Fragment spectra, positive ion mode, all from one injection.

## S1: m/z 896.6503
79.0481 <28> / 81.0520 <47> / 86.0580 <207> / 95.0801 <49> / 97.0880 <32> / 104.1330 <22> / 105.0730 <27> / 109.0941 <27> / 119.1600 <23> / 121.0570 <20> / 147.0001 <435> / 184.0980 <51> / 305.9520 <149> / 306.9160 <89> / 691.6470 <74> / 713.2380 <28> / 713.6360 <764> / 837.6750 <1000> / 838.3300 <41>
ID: Best ion formula, uncertain: C52H92NNaO7P+. A better scan would help confirm this. Elutes at 29.6 min.

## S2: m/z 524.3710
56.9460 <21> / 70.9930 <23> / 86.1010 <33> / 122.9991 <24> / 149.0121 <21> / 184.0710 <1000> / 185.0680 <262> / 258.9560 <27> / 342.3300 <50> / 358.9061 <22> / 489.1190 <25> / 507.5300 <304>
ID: Ion formula C26H55NO7P+; adduct and structure open. Elutes at 29.6 min.

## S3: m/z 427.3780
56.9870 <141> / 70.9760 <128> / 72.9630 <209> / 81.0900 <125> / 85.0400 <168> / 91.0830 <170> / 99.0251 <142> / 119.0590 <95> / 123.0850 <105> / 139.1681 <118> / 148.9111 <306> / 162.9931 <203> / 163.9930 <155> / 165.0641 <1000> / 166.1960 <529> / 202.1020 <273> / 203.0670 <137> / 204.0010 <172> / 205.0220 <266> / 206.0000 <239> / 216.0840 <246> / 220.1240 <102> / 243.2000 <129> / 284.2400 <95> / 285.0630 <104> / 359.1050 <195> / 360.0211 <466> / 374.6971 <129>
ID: Ion formula C26H51O4+; adduct and structure open. A better scan would help confirm this. Much of the strong signal is not assigned to this ion. Elutes at 29.6 min.

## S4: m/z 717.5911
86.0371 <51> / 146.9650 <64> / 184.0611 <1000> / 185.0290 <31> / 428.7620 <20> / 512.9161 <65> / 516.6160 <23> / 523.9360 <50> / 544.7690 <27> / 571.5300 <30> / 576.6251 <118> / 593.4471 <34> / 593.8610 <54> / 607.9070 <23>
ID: Best ion formula, uncertain: C40H82N2O6P+. Confidence 0.65. Elutes at 29.6 min.

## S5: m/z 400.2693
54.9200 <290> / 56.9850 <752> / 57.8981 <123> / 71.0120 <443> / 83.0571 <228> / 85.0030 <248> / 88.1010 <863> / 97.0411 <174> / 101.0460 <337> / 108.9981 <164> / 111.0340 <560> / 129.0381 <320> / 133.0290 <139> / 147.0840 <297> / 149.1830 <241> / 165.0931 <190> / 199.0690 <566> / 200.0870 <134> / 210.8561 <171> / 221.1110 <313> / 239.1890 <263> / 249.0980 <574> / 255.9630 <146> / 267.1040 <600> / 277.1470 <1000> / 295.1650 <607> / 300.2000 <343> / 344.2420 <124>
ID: Best ion formula, uncertain: C21H38NO6+. Much of the strong signal is not assigned to this ion. Elutes at 29.6 min.

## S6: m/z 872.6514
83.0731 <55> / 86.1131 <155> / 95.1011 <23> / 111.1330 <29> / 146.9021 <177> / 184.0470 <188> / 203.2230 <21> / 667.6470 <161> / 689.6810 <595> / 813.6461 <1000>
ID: Likely formula C50H92NO7P ([M+Na]+, ion C50H92NNaO7P+). Class: Glycerophospholipids. A better scan would help confirm this. Confidence 0.91. Elutes at 29.6 min.
Assigned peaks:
- 813.6461 C49H91NaO5P+ (CHNO2 lost)

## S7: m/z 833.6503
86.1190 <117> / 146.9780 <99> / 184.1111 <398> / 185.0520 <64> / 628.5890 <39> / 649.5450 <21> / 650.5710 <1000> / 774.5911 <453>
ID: Ion formula C47H91N2NaO6P+; adduct and structure open. A better scan would help confirm this. Elutes at 29.6 min.

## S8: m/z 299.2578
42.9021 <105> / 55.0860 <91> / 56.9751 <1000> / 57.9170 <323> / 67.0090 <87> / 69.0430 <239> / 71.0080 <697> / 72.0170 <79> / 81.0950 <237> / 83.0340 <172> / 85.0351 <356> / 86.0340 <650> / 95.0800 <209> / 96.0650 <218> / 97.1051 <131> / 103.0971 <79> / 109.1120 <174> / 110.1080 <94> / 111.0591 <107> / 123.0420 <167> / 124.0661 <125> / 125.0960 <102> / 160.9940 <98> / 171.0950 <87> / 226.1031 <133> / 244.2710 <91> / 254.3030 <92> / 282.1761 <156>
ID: No confident match or formula. Elutes at 29.6 min.

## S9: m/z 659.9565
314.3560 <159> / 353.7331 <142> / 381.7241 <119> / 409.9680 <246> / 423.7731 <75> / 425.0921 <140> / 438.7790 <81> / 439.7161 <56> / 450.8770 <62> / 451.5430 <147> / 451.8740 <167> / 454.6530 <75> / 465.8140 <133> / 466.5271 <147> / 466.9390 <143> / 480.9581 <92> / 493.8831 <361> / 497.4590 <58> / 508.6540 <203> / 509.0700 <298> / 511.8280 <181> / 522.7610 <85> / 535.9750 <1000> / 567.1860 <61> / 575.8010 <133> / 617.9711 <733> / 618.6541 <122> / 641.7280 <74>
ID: Reads as inorganic or metal-containing ion. Confidence 0.65. Elutes at 29.6 min.

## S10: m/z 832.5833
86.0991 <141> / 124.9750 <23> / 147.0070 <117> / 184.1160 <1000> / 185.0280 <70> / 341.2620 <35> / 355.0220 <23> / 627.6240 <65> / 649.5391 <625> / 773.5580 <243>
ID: Best ion formula, uncertain: C48H83NO8P+. A better scan would help confirm this. Much of the strong signal is not assigned to this ion. Elutes at 29.6 min.

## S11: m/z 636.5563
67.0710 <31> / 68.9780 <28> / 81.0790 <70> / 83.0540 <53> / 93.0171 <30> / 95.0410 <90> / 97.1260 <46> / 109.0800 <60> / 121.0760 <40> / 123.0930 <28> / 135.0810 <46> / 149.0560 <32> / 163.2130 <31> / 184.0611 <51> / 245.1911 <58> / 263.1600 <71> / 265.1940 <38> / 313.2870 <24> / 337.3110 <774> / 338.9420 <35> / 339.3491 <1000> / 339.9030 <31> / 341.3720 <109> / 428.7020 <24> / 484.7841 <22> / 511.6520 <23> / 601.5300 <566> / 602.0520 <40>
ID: Best ion formula, uncertain: C39H74NO5+. A better scan would help confirm this. Elutes at 29.6 min.

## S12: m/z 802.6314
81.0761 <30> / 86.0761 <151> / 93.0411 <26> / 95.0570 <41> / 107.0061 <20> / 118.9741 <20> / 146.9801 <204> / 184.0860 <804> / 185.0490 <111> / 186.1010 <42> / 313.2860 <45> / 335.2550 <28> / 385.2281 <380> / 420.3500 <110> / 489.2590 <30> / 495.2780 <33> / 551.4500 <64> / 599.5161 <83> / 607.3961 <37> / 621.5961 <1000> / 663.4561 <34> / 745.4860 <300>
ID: Ion formula C45H89NO8P+; adduct and structure open. Class: Glycerophospholipids. A better scan would help confirm this. Confidence 0.96. Elutes at 29.6 min.
Assigned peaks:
- 621.5961 C44H77O+ (CH12NO7P lost)
- 599.5161 C36H72O4P+

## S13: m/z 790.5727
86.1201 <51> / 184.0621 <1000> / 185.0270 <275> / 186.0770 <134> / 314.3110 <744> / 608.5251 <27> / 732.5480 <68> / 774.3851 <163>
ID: Best ion formula, uncertain: C46H81NO7P+. A better scan would help confirm this. Elutes at 29.6 min.

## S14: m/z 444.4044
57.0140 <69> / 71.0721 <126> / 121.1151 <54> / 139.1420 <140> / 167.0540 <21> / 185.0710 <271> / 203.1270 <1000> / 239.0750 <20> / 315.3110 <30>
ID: Best ion formula, uncertain: C26H54NO4+. A better scan would help confirm this. Confidence 0.83. Elutes at 29.7 min.
Assigned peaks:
- 203.1270 C10H19O4+

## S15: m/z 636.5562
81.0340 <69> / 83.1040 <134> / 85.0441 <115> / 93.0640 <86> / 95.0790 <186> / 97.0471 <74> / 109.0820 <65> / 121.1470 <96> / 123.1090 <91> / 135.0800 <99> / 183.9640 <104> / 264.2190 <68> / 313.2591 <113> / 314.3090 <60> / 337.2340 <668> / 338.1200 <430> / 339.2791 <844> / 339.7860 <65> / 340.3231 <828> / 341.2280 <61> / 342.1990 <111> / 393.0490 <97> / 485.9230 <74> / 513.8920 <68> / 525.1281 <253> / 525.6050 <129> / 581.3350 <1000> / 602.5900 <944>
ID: Best ion formula, uncertain: C39H74NO5+. A better scan would help confirm this. Elutes at 29.7 min.

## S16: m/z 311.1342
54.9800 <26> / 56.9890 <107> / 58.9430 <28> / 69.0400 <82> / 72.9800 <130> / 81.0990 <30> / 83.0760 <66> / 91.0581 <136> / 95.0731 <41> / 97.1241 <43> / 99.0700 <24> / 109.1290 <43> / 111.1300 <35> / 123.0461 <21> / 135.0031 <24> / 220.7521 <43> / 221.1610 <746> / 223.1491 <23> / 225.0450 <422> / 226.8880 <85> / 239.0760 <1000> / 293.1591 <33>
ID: Reads as siloxane background ion. A better scan would help confirm this. Confidence 0.93. Elutes at 29.7 min.

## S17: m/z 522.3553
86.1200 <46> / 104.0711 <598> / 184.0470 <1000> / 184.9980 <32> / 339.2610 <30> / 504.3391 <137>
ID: Ion formula C26H53NO7P+; adduct and structure open. A better scan would help confirm this. Elutes at 29.7 min.

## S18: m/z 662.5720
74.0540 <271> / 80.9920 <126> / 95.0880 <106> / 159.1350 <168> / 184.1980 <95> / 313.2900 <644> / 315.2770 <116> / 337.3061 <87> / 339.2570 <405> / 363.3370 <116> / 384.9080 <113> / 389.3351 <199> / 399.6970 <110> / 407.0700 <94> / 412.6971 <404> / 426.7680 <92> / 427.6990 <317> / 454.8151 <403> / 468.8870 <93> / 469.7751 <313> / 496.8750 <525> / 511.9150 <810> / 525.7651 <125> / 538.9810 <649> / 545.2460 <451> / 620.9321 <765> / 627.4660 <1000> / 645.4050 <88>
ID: Best ion formula, uncertain: C41H76NO5+. Much of the strong signal is not assigned to this ion. Elutes at 29.7 min.

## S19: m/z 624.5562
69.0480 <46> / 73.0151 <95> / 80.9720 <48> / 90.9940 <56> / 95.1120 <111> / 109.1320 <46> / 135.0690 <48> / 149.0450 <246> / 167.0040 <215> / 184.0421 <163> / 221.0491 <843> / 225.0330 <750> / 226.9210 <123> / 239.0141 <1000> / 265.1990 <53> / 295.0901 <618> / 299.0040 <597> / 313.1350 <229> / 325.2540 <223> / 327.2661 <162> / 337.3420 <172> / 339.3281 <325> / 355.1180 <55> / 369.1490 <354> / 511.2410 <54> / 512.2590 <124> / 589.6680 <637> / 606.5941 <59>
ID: Best ion formula, uncertain: C38H74NO5+. A better scan would help confirm this. Elutes at 29.7 min.

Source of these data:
Species: Homo sapiens
Instrument: Orbitrap Eclipse
Material: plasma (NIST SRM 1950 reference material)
Method: MS/MS in quadrupole linear ion trap
Study: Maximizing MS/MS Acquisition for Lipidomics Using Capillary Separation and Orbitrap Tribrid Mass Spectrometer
Tags: lipidomics, nanoLC, tribrid instrument
MassIVE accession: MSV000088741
